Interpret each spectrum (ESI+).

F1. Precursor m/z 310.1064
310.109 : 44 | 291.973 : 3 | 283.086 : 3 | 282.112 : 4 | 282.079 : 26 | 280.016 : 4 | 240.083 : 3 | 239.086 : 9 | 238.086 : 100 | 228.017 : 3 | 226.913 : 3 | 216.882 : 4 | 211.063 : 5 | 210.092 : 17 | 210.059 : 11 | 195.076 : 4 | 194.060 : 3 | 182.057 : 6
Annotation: Tentative formulas, best first: C18H16NO4+ (43% of fragment height). Assuming C18H16NO4+: peaks explained: 282.112 C17H16NO3+, 238.086 C15H12NO2+, 210.092 C14H12NO+. tR 164 s.

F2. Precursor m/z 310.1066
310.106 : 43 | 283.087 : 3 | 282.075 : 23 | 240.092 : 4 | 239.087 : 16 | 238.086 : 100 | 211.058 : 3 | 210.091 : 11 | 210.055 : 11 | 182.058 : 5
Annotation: Best ion formula, uncertain: C18H16NO4+. tR 167 s.
Peak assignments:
  210.055 C13H8NO2+ (loss of C5H8O2)
  210.091 C14H12NO+ (loss of C4H4O3)
  238.086 C15H12NO2+ (loss of C3H4O2)
  282.075 C16H12NO4+ (loss of C2H4)
  310.106 C18H16NO4+ (precursor)

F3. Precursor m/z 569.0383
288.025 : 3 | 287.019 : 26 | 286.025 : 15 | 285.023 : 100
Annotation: The ion at 285.023 would be the monomer if this is a proton-bound dimer. Tentative formulas, best first: C20H18NaO18+ (100% of fragment height). tR 182 s.

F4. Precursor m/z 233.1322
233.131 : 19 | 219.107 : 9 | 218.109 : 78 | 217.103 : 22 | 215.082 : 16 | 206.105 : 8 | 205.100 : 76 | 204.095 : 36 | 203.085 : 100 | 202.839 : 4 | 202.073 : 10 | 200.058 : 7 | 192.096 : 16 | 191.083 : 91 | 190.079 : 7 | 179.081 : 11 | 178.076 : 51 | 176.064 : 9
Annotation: Best ion formula, uncertain: C18H17+. A better scan would help confirm this. tR 276 s.
Peak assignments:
  203.085 C16H11+ (loss of C2H6)
  205.100 C16H13+ (loss of C2H4)
  218.109 C17H14+•
  233.131 C18H17+ (precursor)

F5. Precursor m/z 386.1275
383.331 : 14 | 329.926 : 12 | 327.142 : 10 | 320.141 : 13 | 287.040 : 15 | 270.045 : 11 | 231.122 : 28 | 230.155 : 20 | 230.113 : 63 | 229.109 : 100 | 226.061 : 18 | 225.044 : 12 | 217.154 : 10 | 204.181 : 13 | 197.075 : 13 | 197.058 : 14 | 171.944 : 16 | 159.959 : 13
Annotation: Composition C18H20N5O3S+; not identified further. A better scan would help confirm this. tR 286 s.
Structure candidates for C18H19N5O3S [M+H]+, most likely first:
  COc1ccc(C)c(Nc2nccnc2NS(=O)(=O)c2cccc(N)c2)c1: 15%
  Nc1ccc(S(=O)(=O)Nc2nc3ccccc3nc2N2CCOCC2)cc1: 4%
  something else: 81%
Peak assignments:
  226.061 C12H8N3O2+ (loss of C6H12N2OS)
  229.109 C12H13N4O+ (loss of C6H7NO2S)
  230.113 C15H18S+•
  270.045 C12H8N5OS+ (loss of C6H12O2)

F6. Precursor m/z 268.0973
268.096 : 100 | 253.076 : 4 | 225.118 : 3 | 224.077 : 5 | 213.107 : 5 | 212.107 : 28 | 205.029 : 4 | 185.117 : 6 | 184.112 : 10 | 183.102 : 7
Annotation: Best ion formula, uncertain: C16H14NO3+. A better scan would help confirm this. tR 308 s.
Structure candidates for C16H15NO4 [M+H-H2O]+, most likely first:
  Coumarin 343, O=C(O)c1cc2cc3c4c(c2oc1=O)CCCN4CCC3: 30%
  something else: 70%
Peak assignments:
  184.112 C13H14N+ (loss of C3O3)
  212.107 C14H14NO+ (loss of C2O2)
  268.096 C16H14NO3+ (precursor)

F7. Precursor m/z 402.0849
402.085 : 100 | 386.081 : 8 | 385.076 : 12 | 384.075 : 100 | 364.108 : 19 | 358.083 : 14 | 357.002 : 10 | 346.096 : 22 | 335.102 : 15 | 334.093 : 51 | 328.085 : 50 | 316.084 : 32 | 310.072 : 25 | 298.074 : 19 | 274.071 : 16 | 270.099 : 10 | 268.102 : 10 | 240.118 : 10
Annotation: Tentative formulas, best first: C19H17ClN3O5+ (71% of fragment height). Losses from the precursor: H2O to 384.075, C2H2O3 to 328.085, C3H2O3 to 316.084. tR 311 s.

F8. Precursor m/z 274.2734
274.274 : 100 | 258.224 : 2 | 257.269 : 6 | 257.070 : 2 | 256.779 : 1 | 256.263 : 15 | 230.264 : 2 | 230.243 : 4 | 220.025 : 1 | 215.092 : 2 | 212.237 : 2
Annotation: Composition C16H36NO2+; not identified further. A better scan would help confirm this. tR 317 s.

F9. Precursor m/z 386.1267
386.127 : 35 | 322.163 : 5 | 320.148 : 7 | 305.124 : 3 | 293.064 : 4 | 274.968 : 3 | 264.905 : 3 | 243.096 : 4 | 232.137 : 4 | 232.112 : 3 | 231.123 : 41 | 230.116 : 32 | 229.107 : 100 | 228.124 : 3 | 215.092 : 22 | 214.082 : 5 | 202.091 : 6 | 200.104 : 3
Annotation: C18H20N5O3S+; most likely C18H19N5O3S as [M+H]+. No structure assigned. tR 323 s.
Structure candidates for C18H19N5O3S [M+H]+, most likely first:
  Nc1ccc(S(=O)(=O)Nc2nc3ccccc3nc2N2CCOCC2)cc1: 22%
  something else: 78%
Peak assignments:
  215.092 C11H11N4O+ (loss of C7H9NO2S)
  229.107 C12H13N4O+ (loss of C6H7NO2S)
  231.123 C12H15N4O+ (loss of C6H5NO2S)
  386.127 C18H20N5O3S+ (precursor)

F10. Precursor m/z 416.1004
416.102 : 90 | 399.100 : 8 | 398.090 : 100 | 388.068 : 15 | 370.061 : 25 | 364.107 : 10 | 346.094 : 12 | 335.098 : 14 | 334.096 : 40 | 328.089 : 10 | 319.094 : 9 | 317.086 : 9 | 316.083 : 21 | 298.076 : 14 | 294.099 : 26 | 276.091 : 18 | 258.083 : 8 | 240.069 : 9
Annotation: Losses from the precursor: H2O to 398.090, C2H4 to 388.068. tR 338 s.

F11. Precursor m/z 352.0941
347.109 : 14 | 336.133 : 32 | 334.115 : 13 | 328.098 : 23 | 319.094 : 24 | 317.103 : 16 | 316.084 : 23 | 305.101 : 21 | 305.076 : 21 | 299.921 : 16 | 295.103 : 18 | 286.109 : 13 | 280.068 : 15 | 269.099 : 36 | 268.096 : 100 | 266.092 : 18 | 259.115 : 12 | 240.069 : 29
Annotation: Best ion formula, uncertain: C18H19KNO4+. A better scan would help confirm this. Much of the strong signal is not assigned to this ion. tR 339 s.

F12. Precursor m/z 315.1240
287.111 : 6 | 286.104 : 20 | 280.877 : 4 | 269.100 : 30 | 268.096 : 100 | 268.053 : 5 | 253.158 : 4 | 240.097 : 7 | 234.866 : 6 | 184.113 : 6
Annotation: Best ion formula, uncertain: C18H19O5+. A better scan would help confirm this. Much of the strong signal is not assigned to this ion. tR 363 s.

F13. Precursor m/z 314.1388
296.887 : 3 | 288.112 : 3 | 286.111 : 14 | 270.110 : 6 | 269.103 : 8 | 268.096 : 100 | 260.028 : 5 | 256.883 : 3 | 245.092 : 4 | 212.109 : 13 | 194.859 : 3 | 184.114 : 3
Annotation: [M+H]+ of C18H19NO4, probably Coumarin 314, CCOC(=O)c1cc2cc3c4c(c2oc1=O)CCCN4CCC3. Class: Coumarins and derivatives. A better scan would help confirm this. tR 365 s.
Structure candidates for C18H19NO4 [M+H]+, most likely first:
  Coumarin 314, CCOC(=O)c1cc2cc3c4c(c2oc1=O)CCCN4CCC3: 89%
  something else: 11%
Peak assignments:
  268.096 C16H14NO3+ (loss of C2H6O)

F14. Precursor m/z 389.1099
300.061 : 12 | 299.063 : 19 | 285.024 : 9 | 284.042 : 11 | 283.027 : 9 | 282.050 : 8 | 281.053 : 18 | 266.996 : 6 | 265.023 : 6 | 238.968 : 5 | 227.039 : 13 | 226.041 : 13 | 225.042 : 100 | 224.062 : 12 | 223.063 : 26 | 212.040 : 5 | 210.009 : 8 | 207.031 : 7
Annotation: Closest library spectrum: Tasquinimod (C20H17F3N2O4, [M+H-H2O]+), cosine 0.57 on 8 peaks; too weak to name it. tR 422 s.

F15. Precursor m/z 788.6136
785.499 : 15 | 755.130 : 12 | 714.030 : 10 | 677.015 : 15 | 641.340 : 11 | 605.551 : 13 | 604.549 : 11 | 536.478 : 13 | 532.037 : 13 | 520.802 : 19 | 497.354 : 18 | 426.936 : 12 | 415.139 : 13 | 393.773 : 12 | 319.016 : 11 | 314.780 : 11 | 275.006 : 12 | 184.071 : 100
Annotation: Best ion formula, uncertain: C44H87NO8P+. tR 455 s.

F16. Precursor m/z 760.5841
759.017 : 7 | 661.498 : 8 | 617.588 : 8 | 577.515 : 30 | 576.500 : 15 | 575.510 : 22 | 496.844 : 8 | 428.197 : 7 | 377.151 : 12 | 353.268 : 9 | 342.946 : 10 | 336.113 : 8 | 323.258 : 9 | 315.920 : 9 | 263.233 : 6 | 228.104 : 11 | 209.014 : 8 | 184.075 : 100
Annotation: Likely the lipid PC 34:1 (C42H82NO8P, [M+H]+). tR 462 s.
Peak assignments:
  184.075 C12H10NO+
  323.258 C20H35O3+
  353.268 C21H37O4+
  576.500 C36H66NO4+ (loss of C6H17O4P)
  617.588 C41H77O3+ (loss of CH6NO5P)
  661.498 C40H70O5P+ (loss of C2H13NO3)

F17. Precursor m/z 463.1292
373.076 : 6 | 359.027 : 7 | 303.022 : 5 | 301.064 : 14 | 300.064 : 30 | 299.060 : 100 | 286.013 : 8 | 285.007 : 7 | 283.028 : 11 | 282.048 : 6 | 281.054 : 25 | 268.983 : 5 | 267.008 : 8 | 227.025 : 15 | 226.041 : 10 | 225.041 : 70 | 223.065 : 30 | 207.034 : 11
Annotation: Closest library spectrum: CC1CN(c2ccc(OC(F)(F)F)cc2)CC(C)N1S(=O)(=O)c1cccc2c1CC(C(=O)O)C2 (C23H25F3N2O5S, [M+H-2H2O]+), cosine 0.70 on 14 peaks; too weak to name it. tR 470 s.

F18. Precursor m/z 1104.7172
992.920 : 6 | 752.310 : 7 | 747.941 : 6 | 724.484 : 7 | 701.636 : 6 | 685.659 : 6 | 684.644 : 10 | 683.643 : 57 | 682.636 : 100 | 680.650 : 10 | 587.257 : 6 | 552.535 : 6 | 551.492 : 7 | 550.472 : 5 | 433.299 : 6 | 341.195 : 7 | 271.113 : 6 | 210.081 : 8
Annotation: C54H107NO19P+; most likely C54H106NO19P as [M+H]+. No structure assigned. tR 491 s.
Structure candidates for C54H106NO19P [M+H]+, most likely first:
  MIPC-D (C24), CCCCCCCCCCCCCCCCCCCCCC(O)C(O)C(=O)NC(COP(=O)(O)OC1C(O)C(O)C(O)C(O)C1OC1OC(CO)C(O)C(O)C1O)C(O)C(O)CCCCCCCCCCCCCC: 29%
  something else: 71%
Peak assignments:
  341.195 C18H29O6+
  682.636 C42H84NO5+
  683.643 C43H88O3P+
  685.659 C43H90O3P+
  724.484 C36H70NO13+
  752.310 C29H55NO19P+

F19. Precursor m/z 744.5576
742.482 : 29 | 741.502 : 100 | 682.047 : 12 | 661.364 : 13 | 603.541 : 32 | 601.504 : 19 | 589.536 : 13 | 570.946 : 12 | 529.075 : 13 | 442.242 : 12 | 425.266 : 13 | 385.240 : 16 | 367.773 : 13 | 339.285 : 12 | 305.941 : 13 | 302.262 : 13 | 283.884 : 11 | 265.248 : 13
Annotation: Best ion formula, uncertain: C41H78NO10+. A better scan would help confirm this. Much of the strong signal is not assigned to this ion. tR 524 s.

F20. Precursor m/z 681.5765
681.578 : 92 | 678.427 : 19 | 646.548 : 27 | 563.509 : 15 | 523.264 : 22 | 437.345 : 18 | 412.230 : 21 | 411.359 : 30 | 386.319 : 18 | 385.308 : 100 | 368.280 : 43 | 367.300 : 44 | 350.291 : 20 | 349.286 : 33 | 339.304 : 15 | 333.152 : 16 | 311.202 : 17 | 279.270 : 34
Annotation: Best ion formula, uncertain: C40H77N2O6+. A better scan would help confirm this. tR 529 s.

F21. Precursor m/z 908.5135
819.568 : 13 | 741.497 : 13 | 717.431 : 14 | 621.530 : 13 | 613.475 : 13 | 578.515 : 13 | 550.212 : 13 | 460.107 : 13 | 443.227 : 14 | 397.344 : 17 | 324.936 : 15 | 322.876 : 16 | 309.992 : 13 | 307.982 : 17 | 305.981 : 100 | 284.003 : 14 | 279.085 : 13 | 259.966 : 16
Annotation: Best ion formula, uncertain: C55H71N3NaO7+. This ion alone may not settle the call. tR 560 s.

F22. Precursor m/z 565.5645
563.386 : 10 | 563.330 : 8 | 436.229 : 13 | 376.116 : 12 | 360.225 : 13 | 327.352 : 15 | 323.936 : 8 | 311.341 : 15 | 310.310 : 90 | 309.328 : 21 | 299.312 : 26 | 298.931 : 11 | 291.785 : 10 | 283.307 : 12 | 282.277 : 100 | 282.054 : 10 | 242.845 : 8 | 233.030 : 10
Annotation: Composition C36H73N2O2+; not identified further. A better scan would help confirm this. tR 560 s.

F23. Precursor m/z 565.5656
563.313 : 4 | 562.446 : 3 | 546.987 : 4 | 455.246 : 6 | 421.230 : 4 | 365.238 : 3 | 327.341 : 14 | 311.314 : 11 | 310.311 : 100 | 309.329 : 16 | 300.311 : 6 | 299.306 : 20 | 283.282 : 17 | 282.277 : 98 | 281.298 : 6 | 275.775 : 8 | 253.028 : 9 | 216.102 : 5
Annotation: Composition C36H73N2O2+; not identified further. A better scan would help confirm this. tR 562 s.

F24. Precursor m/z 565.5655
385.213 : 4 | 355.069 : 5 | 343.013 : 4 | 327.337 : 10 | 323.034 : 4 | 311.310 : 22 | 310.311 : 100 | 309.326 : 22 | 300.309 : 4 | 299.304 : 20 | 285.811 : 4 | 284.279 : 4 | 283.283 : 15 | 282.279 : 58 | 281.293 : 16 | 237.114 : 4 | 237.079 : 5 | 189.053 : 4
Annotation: Likely N-[2-(hexadecanoylamino)ethyl]octadecanamide, CCCCCCCCCCCCCCCCCC(=O)NCCNC(=O)CCCCCCCCCCCCCCC or a close isomer (C36H72N2O2, [M+H]+). tR 563 s.
Structure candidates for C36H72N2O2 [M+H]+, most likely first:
  N-[2-(hexadecanoylamino)ethyl]octadecanamide, CCCCCCCCCCCCCCCCCC(=O)NCCNC(=O)CCCCCCCCCCCCCCC: 72%
  something else: 28%
Peak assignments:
  282.279 C18H36NO+
  299.304 C18H39N2O+
  309.326 C20H41N2+
  310.311 C20H40NO+
  327.337 C20H43N2O+

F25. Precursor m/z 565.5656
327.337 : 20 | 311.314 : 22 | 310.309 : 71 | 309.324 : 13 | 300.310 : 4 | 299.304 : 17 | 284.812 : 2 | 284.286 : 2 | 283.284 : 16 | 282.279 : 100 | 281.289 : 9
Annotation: Likely N-[2-(hexadecanoylamino)ethyl]octadecanamide, CCCCCCCCCCCCCCCCCC(=O)NCCNC(=O)CCCCCCCCCCCCCCC or a close isomer (C36H72N2O2, [M+H]+). Class: Fatty Acyls. A better scan would help confirm this. tR 566 s.
Structure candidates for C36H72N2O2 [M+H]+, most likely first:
  N-[2-(hexadecanoylamino)ethyl]octadecanamide, CCCCCCCCCCCCCCCCCC(=O)NCCNC(=O)CCCCCCCCCCCCCCC: 74%
  something else: 26%
Peak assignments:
  282.279 C18H36NO+
  310.309 C20H40NO+
  327.337 C20H43N2O+

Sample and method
Instrument: maXis
Study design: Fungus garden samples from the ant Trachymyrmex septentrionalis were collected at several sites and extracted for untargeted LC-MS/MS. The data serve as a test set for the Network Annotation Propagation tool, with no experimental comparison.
Run details: method: C18 reversed phase, ESI, maXis Q-TOF; run type: standard
Study: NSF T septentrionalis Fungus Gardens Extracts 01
